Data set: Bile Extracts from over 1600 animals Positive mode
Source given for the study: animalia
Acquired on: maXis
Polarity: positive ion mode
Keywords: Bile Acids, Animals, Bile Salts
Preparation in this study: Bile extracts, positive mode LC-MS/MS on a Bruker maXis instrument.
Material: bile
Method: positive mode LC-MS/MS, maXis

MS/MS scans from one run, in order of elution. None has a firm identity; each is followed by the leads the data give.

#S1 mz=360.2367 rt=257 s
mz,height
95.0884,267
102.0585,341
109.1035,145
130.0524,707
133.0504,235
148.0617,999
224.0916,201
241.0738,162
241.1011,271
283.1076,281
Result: C18H34NO6+; most likely C18H33NO6 as [M+H]+. No structure assigned. Some main peaks are unassigned, so the spectrum may be mixed.

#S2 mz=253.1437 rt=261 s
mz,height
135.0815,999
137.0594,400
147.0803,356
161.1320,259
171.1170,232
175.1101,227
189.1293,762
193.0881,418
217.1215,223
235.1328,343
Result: Neutral losses: CH2O2 + H2O to 189.1293. Tentative formulas, best first: C14H21O4+ (score 0.90, explains 75%). Top candidate: [M+H]+ of C14H20O4. Assuming C14H21O4+: peaks explained: 235.1328 C14H19O3+, 217.1215 C14H17O2+, 193.0881 C11H13O3+, 189.1293 C13H17O+, 171.1170 C13H15+, 161.1320 C12H17+, 147.0803 C10H11O+, 137.0594 C8H9O2+, 135.0815 C9H11O+. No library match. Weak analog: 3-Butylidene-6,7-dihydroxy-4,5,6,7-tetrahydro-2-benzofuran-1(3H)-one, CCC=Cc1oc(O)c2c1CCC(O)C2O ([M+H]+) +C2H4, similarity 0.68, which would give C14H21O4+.

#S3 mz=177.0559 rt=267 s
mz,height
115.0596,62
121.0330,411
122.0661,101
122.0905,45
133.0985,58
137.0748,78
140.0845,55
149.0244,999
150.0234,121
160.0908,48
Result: Tentative composition C10H9O3+. A better scan would help confirm this.
Chance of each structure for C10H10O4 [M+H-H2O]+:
- Monoethyl phthalate, CCOC(=O)c1ccccc1C(=O)O (0.29)
- something else (0.71)
Annotated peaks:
- 149.0244 C8H5O3+ (C2H4 lost)

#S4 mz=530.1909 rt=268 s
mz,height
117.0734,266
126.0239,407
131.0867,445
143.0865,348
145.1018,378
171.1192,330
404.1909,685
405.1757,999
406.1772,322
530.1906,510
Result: Fragments with one fitting formula: 145.1018 C11H13+, 143.0865 C11H11+, 131.0867 C10H11+. Formula: undetermined. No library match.

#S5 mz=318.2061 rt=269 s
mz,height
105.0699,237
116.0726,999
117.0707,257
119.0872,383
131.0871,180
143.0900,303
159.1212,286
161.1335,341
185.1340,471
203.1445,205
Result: Tentative composition C19H28NO3+.
Annotated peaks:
- 105.0699 C8H9+
- 116.0726 C5H10NO2+
- 117.0707 C9H9+
- 119.0872 C9H11+
- 131.0871 C10H11+
- 161.1335 C12H17+
- 185.1340 C14H17+
- 203.1445 C14H19O+

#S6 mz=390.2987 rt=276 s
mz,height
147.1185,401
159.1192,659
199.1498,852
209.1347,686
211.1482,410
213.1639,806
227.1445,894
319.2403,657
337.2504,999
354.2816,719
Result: Composition C24H40NO3+; not identified further.
Annotated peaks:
- 147.1185 C11H15+
- 199.1498 C15H19+
- 209.1347 C16H17+
- 211.1482 C16H19+
- 213.1639 C16H21+
- 319.2403 C24H31+ (H9NO3 lost)
- 354.2816 C24H36NO+ (2 H2O lost)

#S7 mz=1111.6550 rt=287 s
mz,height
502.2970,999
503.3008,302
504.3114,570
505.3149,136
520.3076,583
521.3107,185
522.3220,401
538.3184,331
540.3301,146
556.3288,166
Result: Tentative composition C58H99N2O14S2+. Some main peaks are unassigned, so the spectrum may be mixed.

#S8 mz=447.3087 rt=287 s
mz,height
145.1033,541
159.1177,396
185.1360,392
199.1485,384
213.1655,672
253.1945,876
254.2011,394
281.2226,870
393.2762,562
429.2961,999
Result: Composition C27H43O5+; not identified further. Likely class: Steroids and steroid derivatives.
Annotated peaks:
- 145.1033 C11H13+
- 159.1177 C12H15+
- 199.1485 C15H19+
- 213.1655 C16H21+
- 253.1945 C19H25+

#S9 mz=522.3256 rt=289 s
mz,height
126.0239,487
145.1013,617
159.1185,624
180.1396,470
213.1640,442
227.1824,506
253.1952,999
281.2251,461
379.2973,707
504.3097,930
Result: Tentative composition C29H48NO5S+. Likely class: Steroids and steroid derivatives.
Annotated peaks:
- 126.0239 C2H8NO3S+
- 145.1013 C11H13+
- 159.1185 C12H15+
- 180.1396 C11H18NO+
- 213.1640 C16H21+
- 253.1952 C19H25+
- 281.2251 C21H29+
- 379.2973 C27H39O+

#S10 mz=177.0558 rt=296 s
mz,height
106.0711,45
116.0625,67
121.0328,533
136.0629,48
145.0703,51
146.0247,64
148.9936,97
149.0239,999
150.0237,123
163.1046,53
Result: Tentative composition C10H9O3+. A better scan would help confirm this.
Chance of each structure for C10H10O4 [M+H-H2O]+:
- Monoethyl phthalate, CCOC(=O)c1ccccc1C(=O)O (0.25)
- something else (0.75)
Annotated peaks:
- 149.0239 C8H5O3+ (C2H4 lost)

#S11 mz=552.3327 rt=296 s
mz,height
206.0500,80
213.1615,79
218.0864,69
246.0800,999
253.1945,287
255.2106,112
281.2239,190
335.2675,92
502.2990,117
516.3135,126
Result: Tentative composition C30H50NO6S+.
Annotated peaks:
- 206.0500 C7H12NO4S+
- 218.0864 C9H16NO3S+
- 246.0800 C10H16NO4S+
- 253.1945 C19H25+
- 255.2106 C19H27+
- 502.2990 C29H44NO4S+ (CH6O2 lost)
- 516.3135 C30H46NO4S+ (2 H2O lost)

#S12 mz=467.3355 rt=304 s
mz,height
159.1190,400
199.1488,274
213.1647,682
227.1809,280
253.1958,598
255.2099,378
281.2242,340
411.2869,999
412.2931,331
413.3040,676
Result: Composition C27H47O6+; not identified further. Likely class: Steroids and steroid derivatives.
Annotated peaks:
- 159.1190 C12H15+
- 199.1488 C15H19+
- 213.1647 C16H21+
- 227.1809 C17H23+
- 253.1958 C19H25+
- 255.2099 C19H27+
- 413.3040 C27H41O3+ (3 H2O lost)

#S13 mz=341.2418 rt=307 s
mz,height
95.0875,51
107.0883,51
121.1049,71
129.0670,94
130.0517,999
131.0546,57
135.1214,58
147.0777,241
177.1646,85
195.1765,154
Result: C18H33N2O4+; most likely C18H32N2O4 as [M+H]+. No structure assigned. Likely class: Carboxylic acids and derivatives.
Annotated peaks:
- 129.0670 C5H9N2O2+
- 130.0517 C5H8NO3+
- 147.0777 C5H11N2O3+
- 177.1646 C13H21+
- 195.1765 C13H23O+

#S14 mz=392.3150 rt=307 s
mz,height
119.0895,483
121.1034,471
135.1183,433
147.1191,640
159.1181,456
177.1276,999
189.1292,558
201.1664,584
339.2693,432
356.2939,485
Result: C24H42NO3+; most likely C24H41NO3 as [M+H]+. No structure assigned. Some main peaks are unassigned, so the spectrum may be mixed.

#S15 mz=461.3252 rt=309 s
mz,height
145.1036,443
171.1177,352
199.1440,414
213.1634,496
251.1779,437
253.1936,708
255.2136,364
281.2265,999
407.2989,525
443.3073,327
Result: Tentative composition C28H45O5+.
Annotated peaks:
- 171.1177 C13H15+
- 213.1634 C16H21+
- 251.1779 C19H23+
- 253.1936 C19H25+
- 255.2136 C19H27+
- 281.2265 C21H29+
- 407.2989 C28H39O2+ (3 H2O lost)

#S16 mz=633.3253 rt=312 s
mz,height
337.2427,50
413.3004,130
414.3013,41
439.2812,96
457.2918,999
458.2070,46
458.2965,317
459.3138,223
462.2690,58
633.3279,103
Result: Tentative composition C32H50NaO11+.
Annotated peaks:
- 413.3004 C25H42NaO3+
- 439.2812 C26H40NaO4+
- 457.2918 C26H42NaO5+
- 633.3279 C32H50NaO11+ (precursor)

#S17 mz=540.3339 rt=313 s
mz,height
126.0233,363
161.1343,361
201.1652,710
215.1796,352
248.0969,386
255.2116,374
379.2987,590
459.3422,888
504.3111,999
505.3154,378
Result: Tentative composition C29H50NO6S+. A better scan would help confirm this.
Chance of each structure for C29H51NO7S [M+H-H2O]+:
- CC(CCCC(C)C1CCC2C3C(O)CC4CC(O)CCC4(C)C3CC(O)C12C)C(=O)NCCS(=O)(=O)O (0.21)
- something else (0.79)
Annotated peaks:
- 126.0233 C2H8NO3S+
- 161.1343 C12H17+
- 201.1652 C15H21+
- 215.1796 C16H23+
- 248.0969 C10H18NO4S+
- 255.2116 C19H27+
- 379.2987 C27H39O+
- 504.3111 C29H46NO4S+ (2 H2O lost)

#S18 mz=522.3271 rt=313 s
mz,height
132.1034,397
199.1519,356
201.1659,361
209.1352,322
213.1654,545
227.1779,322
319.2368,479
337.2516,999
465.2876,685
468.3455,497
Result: Tentative composition C29H48NO5S+. A better scan would help confirm this.
Annotated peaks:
- 132.1034 C6H14NO2+
- 199.1519 C12H23S+
- 213.1654 C16H21+
- 337.2516 C24H33O+

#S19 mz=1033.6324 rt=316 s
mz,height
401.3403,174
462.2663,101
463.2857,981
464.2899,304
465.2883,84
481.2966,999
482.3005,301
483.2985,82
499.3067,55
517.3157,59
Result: Tentative composition C54H97O14S2+.
Annotated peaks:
- 401.3403 C27H45O2+

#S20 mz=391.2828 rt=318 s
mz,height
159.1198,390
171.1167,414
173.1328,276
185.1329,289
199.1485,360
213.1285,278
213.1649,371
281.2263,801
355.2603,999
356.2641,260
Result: Composition C24H39O4+; not identified further.
Annotated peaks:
- 171.1167 C13H15+
- 173.1328 C13H17+
- 185.1329 C14H17+
- 199.1485 C15H19+
- 213.1285 C15H17O+
- 213.1649 C16H21+
- 281.2263 C21H29+

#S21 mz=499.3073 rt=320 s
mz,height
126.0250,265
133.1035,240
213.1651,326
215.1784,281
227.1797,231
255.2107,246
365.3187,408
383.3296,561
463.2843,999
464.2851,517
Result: Tentative composition C27H47O6S+.
Annotated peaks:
- 133.1035 C7H17S+
- 213.1651 C16H21+
- 215.1784 C16H23+
- 227.1797 C17H23+
- 255.2107 C19H27+

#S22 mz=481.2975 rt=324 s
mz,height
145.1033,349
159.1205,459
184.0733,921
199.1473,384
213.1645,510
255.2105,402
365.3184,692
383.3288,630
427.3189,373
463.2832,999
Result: Formula: undetermined. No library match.

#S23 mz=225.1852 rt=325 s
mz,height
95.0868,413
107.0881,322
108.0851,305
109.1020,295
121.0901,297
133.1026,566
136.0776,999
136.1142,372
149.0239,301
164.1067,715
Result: Fragments with one fitting formula: 109.1020 C8H13+, 95.0868 C7H11+. Formula: undetermined. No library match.

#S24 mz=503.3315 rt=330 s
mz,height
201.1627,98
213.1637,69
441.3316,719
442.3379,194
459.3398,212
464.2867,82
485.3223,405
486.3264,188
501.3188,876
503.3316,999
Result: Neutral losses: H2O to 485.3223. Tentative formulas, best first: C29H47N2O3S+ (score 0.14, explains 94%). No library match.

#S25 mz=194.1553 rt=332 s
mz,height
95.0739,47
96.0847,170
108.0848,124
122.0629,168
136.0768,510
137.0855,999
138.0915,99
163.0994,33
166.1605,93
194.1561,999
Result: C12H20NO+; most likely C12H19NO as [M+H]+. No structure assigned.
Annotated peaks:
- 136.0768 C8H10NO+ (C4H10 lost)
- 166.1605 C11H20N+ (CO lost)
- 194.1561 C12H20NO+ (precursor)

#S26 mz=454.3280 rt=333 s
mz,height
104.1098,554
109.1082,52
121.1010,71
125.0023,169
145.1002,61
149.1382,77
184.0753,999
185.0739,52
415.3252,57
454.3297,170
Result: Tentative composition C22H49NO6P+.

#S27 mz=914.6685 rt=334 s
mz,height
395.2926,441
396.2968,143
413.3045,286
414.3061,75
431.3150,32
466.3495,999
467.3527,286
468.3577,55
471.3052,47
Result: C54H92NO10+; most likely C27H44O5 as [2M+NH4]+. No structure assigned. Another ion of the same compound would help confirm this.
Annotated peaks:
- 395.2926 C27H39O2+
- 413.3045 C27H41O3+
- 466.3495 C34H44N+
- 471.3052 C36H39+

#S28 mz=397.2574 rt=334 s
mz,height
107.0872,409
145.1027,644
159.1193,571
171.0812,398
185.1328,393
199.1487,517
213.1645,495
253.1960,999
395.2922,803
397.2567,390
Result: Tentative composition C20H38NaO6+. A better scan would help confirm this.
Annotated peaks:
- 107.0872 C8H11+
- 145.1027 C11H13+
- 171.0812 C12H11O+
- 185.1328 C14H17+
- 199.1487 C15H19+
- 213.1645 C16H21+
- 397.2567 C20H38NaO6+ (precursor)

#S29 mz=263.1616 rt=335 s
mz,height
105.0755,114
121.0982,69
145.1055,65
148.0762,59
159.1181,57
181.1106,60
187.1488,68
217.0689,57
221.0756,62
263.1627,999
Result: Formula: undetermined. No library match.

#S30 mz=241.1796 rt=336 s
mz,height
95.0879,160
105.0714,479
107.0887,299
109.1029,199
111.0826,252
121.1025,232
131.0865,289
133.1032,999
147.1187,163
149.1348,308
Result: Tentative composition C14H25O3+. Some main peaks are unassigned, so the spectrum may be mixed.

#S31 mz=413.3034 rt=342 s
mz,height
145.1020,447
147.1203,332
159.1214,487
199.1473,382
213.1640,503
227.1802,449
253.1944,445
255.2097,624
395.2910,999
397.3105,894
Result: C27H41O3+; most likely C27H44O5 as [M+H-2H2O]+. No structure assigned. Likely class: Steroids and steroid derivatives.
Annotated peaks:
- 145.1020 C11H13+
- 199.1473 C15H19+
- 213.1640 C16H21+
- 227.1802 C17H23+
- 253.1944 C19H25+
- 255.2097 C19H27+

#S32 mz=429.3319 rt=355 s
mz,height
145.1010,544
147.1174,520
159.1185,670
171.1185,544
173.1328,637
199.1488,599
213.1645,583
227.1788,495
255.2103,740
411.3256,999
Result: Tentatively CC(CCCC(C)C1CCC2C3C(O)CC4CC(O)CCC4(C)C3CC(O)C12C)CC(=O)O or a related isomer (C28H48O5, [M+H-2H2O]+). Likely class: Steroids and steroid derivatives.
Annotated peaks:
- 145.1010 C11H13+
- 147.1174 C11H15+
- 159.1185 C12H15+
- 171.1185 C13H15+
- 173.1328 C13H17+
- 199.1488 C15H19+
- 213.1645 C16H21+
- 227.1788 C17H23+
- 255.2103 C19H27+
- 411.3256 C28H43O2+ (H2O lost)

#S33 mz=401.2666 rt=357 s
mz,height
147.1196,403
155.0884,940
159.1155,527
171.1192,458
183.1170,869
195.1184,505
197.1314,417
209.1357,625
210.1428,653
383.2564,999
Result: Neutral losses: H2O to 383.2564. Formula: undetermined. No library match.

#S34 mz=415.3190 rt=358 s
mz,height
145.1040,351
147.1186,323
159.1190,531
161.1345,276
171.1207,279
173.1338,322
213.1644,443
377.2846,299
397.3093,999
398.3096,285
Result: [M+H-2H2O]+ of C27H46O5; probably trihydroxycholestanoic acid, CC(CCCC(C)C1CCC2C3C(O)CC4CC(O)CCC4(C)C3CC(O)C12C)C(=O)O or a near isomer. Likely class: Steroids and steroid derivatives.
Chance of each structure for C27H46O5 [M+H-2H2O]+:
- trihydroxycholestanoic acid, CC(CCCC(C)C1CCC2C3C(O)CC4CC(O)CCC4(C)C3CC(O)C12C)C(=O)O (0.20)
- CC(CCCC(C)C1CC(O)C2C3C(O)CC4CC(O)CCC4(C)C3CCC12C)C(=O)O (0.06)
- CCC1C(O)C2C(CC(O)C3(C)C(C(C)CC(C)C(=O)O)CCC23)C2(C)CCC(O)CC12 (0.04)
- something else (0.70)
Annotated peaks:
- 147.1186 C11H15+
- 161.1345 C12H17+
- 173.1338 C13H17+
- 213.1644 C16H21+
- 397.3093 C27H41O2+ (H2O lost)
